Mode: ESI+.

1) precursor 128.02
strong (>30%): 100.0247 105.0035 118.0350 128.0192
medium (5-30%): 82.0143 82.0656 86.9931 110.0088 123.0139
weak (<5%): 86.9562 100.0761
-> Reads as magnesium adduct ion (MgC3H6NO3+). Retention time: 0.6 min.

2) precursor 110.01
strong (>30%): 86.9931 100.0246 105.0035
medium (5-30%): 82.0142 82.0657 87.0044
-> Not annotated. Retention time: 0.6 min.

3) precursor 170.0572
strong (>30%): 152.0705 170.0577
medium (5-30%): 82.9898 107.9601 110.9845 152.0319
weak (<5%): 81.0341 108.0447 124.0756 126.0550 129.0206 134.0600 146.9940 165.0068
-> Small ions: 126.0550 C6H8NO2+, 108.0447 C6H6NO+. Retention time: 0.6 min.

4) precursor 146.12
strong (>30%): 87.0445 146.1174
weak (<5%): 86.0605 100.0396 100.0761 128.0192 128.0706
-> Small ions: 87.0445 C4H7O2+. Retention time: 0.6 min.

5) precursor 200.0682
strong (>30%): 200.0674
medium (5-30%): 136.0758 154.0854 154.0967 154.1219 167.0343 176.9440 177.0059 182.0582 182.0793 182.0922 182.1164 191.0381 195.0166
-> Small ions: 136.0758 C8H10NO+. Retention time: 0.6 min.

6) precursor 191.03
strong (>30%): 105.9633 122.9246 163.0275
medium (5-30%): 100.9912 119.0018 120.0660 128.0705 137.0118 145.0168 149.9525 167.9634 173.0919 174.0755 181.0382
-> Unknown. Retention time: 0.6 min.

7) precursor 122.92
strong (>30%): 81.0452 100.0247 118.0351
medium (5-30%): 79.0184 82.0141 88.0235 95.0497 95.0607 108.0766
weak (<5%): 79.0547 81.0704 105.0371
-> No annotation. Retention time: 0.6 min.

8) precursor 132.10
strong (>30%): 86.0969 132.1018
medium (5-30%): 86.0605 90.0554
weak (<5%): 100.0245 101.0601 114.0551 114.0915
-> Small ions: 86.0605 C4H8NO+. Retention time: 0.6 min.

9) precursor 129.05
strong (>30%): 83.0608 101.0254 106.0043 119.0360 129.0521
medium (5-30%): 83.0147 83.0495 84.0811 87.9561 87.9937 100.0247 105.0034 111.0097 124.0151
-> Small ions: 83.0608 C4H7N2+. Retention time: 0.6 min.

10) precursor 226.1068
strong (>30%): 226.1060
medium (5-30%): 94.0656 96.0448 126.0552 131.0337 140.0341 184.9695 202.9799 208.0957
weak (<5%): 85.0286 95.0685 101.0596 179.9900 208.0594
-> Small ions: 140.0341 C6H6NO3+, 126.0552 C6H8NO2+, 101.0596 C5H9O2+, 96.0448 C5H6NO+, 94.0656 C6H8N+, 85.0286 C4H5O2+. Retention time: 0.6 min.

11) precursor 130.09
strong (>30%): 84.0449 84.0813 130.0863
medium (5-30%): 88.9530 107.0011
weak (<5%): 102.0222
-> Not annotated. Retention time: 0.7 min.

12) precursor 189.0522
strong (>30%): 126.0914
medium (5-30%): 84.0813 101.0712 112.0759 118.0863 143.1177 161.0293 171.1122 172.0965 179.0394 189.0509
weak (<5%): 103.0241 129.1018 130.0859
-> Small ions: 112.0759 C6H10NO+, 101.0712 C4H9N2O+. Retention time: 0.7 min.

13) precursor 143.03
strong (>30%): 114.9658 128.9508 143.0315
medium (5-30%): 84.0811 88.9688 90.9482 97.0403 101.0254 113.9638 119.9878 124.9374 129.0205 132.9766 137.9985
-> Unknown. Retention time: 0.7 min.

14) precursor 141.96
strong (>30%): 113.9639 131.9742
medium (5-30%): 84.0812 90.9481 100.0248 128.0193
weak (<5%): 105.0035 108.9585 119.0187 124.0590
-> Likely inorganic or metal-containing ion. This scan alone may not settle the call. Retention time: 0.7 min.

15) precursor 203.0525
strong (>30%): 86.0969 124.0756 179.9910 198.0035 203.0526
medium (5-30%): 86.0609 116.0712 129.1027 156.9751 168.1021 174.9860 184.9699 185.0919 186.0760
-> Unassigned. Retention time: 0.7 min.

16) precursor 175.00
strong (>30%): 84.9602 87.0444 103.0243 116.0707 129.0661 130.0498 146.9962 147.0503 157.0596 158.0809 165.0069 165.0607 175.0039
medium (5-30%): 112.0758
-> Not annotated. Retention time: 0.7 min.

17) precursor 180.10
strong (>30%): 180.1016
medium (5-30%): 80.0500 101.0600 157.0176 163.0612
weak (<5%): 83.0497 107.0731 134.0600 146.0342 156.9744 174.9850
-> Small ions: 101.0600 C5H9O2+, 83.0497 C5H7O+. Retention time: 0.7 min.

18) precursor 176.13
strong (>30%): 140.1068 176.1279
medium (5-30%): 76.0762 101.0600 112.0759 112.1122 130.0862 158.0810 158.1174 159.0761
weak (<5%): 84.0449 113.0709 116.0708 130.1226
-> Small ions: 130.1226 C7H16NO+, 130.0862 C6H12NO2+, 116.0708 C5H10NO2+, 112.1122 C7H14N+, 101.0600 C5H9O2+, 76.0762 C3H10NO+. Retention time: 0.7 min.

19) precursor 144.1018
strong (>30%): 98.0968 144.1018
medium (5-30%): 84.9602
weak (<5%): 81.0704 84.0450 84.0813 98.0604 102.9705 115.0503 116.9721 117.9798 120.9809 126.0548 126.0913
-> Small ions: 98.0968 C6H12N+, 98.0604 C5H8NO+, 84.0813 C5H10N+. Retention time: 0.7 min.

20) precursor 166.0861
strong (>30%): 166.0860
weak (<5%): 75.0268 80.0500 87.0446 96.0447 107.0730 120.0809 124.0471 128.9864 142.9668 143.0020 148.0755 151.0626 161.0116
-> Small ions: 120.0809 C8H10N+, 96.0447 C5H6NO+, 87.0446 C4H7O2+, 80.0500 C5H6N+. Retention time: 0.7 min.

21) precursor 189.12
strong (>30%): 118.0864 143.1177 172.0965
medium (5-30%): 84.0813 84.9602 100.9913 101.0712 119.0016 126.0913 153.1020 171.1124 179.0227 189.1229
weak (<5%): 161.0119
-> Unknown. Retention time: 0.7 min.

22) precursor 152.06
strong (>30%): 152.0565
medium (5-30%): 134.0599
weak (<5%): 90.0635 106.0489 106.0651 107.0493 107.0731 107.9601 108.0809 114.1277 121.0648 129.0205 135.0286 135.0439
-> Small ions: 107.0493 C7H7O+, 106.0651 C7H8N+. Retention time: 0.7 min.

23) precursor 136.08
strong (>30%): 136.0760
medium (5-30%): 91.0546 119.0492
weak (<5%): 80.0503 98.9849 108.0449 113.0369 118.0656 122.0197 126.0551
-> No annotation. Retention time: 0.7 min.

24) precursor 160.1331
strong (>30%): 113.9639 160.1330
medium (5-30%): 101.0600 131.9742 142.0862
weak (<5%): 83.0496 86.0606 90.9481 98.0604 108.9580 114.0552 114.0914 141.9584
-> Small ions: 114.0914 C6H12NO+, 101.0600 C5H9O2+. Retention time: 0.7 min.

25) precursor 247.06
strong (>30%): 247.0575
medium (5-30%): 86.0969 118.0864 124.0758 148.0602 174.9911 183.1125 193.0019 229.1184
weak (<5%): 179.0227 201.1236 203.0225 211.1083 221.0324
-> Small ions: 118.0864 C5H12NO2+, 86.0969 C5H12N+. Retention time: 0.7 min.

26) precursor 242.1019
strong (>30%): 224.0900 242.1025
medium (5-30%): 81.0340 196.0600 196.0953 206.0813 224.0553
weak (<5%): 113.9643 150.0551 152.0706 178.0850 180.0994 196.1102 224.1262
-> Small ions: 152.0706 C8H10NO2+, 81.0340 C5H5O+. Retention time: 0.8 min.

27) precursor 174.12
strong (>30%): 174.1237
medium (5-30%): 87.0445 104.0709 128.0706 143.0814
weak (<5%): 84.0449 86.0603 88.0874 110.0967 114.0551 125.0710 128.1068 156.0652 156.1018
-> Unknown. Retention time: 0.8 min.

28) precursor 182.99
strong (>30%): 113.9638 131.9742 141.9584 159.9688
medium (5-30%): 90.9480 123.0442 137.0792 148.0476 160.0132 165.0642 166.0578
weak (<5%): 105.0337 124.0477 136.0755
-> Likely inorganic or metal-containing ion. Retention time: 0.8 min.

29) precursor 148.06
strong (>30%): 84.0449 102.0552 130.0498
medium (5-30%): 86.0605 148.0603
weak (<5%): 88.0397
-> Small ions: 130.0498 C5H8NO3+, 102.0552 C4H8NO2+, 86.0605 C4H8NO+, 84.0449 C4H6NO+. Retention time: 0.8 min.

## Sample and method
Species: Homo sapiens
Instrument: Q Exactive
Method: Q Exactive
Material: feces
Study: AMG SeedGrant
Keywords: fecal, American gut, uk gut
